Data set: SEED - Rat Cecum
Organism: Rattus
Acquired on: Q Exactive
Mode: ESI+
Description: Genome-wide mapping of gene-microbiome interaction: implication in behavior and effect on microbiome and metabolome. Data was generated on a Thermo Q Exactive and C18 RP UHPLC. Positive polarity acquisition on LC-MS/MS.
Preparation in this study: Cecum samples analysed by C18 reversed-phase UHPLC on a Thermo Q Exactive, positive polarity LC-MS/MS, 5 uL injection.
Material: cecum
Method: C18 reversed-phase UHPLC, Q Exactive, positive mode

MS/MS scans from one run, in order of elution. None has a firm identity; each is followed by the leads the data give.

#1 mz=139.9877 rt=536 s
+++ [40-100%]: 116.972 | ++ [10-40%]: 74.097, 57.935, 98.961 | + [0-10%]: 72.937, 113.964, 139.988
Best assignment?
Likely inorganic or metal-containing ion. Estimated probability 0.80.

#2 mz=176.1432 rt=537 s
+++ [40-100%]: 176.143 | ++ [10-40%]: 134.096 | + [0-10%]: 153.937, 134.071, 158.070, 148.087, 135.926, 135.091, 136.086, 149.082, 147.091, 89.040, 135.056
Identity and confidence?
Ion formula C12H18N+; adduct and structure open. This scan alone may not settle the call. Estimated probability 0.97.
Fragment ions: 134.096 C9H12N+ (loss of C3H6); 176.143 precursor

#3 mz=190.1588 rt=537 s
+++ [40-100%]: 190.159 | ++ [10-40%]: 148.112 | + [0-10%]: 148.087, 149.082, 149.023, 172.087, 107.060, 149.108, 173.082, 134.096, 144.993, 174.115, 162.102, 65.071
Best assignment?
Ion formula C13H20N+; adduct and structure open. This scan alone may not settle the call.

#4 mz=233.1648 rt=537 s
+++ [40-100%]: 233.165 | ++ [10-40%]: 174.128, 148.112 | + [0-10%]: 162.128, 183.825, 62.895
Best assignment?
Ion C14H21N2O+, likely [M+H]+ of C14H20N2O; structure open. Estimated probability 0.89.
Fragment ions: 148.112 C10H14N+ (loss of C4H7NO); 162.128 C11H16N+ (loss of C3H5NO); 174.128 C12H16N+ (loss of C2H5NO); 233.165 precursor

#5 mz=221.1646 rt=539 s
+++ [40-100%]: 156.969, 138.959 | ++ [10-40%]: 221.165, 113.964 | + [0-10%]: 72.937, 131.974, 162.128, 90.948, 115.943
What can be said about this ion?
Likely inorganic or metal-containing ion. Estimated probability 0.80.

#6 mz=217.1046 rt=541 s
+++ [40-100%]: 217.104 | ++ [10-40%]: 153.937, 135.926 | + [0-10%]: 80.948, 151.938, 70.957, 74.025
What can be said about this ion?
Likely inorganic or metal-containing ion. Estimated probability 0.80.

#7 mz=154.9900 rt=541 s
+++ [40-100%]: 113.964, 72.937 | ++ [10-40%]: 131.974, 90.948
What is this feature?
Likely inorganic or metal-containing ion. Estimated probability 0.80.

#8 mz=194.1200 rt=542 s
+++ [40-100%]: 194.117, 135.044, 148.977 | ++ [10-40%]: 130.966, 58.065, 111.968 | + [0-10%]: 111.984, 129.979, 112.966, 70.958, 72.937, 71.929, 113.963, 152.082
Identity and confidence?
Ion C11H16NO2+, likely [M+H]+ of C11H15NO2; structure open.
